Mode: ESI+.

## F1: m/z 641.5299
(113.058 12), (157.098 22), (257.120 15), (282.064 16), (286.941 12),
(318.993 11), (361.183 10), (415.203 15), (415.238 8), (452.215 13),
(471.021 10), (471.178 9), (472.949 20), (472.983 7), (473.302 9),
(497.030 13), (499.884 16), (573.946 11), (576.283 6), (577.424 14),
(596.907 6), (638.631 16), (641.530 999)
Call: Tentative composition C38H73O7+. A better scan would help confirm this. It comes off at 9.7 min.

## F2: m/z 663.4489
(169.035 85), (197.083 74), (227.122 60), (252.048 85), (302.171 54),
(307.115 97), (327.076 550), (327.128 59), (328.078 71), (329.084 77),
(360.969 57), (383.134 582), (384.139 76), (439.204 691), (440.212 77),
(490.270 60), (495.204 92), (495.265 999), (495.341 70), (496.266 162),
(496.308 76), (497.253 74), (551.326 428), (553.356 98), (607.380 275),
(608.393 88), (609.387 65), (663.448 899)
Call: [M+H]+ of C42H63O4P; a weak lead is Tris(2,4-di-tert-butylphenyl)phosphate, CC(C)(C)c1ccc(OP(=O)(Oc2ccc(C(C)(C)C)cc2C(C)(C)C)Oc2ccc(C(C)(C)C)cc2C(C)(C)C)c(C(C)(C)C)c1 or something close to it. A better scan would help confirm this. (p = 0.54). It comes off at 9.8 min.
Ranked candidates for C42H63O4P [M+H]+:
Tris(2,4-di-tert-butylphenyl)phosphate, CC(C)(C)c1ccc(OP(=O)(Oc2ccc(C(C)(C)C)cc2C(C)(C)C)Oc2ccc(C(C)(C)C)cc2C(C)(C)C)c(C(C)(C)C)c1: 0.39
tris(2,6-ditert-butylphenyl) phosphate, CC(C)(C)c1cccc(C(C)(C)C)c1OP(=O)(Oc1c(C(C)(C)C)cccc1C(C)(C)C)Oc1c(C(C)(C)C)cccc1C(C)(C)C: 0.04
something else: 0.57
Peaks:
327.076: C18H16O4P+
439.204: C26H32O4P+
495.265: C30H40O4P+
551.326: C34H48O4P+
663.448: precursor

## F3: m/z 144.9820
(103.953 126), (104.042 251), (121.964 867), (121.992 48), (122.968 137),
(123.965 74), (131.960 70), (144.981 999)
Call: Reads as inorganic or metal-containing ion. (p = 0.80). It comes off at 9.3 min.

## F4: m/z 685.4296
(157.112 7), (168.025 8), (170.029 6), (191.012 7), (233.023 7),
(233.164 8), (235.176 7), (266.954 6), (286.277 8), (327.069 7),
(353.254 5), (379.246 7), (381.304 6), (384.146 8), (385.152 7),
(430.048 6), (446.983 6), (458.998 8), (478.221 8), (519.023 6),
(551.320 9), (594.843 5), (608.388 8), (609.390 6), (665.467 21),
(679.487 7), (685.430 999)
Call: Tentative composition C42H63NaO4P+. Another ion of the same compound would help confirm this. It comes off at 9.8 min.

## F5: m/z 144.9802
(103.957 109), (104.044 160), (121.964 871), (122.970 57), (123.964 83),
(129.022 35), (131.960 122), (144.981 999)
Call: Reads as inorganic or metal-containing ion. (p = 0.80). It comes off at 9.3 min.

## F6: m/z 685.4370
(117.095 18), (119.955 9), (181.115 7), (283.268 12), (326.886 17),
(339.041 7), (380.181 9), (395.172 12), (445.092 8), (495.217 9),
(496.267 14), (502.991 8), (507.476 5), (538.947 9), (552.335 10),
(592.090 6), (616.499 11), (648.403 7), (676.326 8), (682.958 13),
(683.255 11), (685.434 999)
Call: Ion formula C42H63NaO4P+; adduct and structure open. Another ion of the same compound would help confirm this. It comes off at 9.8 min.

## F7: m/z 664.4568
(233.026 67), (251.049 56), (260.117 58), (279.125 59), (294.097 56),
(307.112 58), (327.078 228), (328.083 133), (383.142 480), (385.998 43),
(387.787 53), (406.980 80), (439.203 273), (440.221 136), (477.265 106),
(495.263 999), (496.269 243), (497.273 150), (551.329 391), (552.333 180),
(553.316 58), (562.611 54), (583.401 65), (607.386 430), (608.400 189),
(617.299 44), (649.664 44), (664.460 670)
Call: Likely formula C42H63O4P ([M+H]+, ion C42H64O4P+). What was isolated is the M+1 isotope of that ion. (p = 0.80). It comes off at 9.8 min.

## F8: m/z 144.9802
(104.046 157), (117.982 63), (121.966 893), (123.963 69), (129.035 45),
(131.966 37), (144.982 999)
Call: Tentative composition C2H7ClO3P+. A better scan would help confirm this. Much of the strong signal is not assigned to this ion. It comes off at 10.0 min.

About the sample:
Organism: Homo sapiens
Acquired on: maXis
Preparation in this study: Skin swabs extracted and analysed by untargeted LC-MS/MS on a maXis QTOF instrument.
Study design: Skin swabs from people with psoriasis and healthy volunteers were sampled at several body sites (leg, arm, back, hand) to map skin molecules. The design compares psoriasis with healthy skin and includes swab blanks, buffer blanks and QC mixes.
Clinical group: healthy
Material: skin swab
Dataset: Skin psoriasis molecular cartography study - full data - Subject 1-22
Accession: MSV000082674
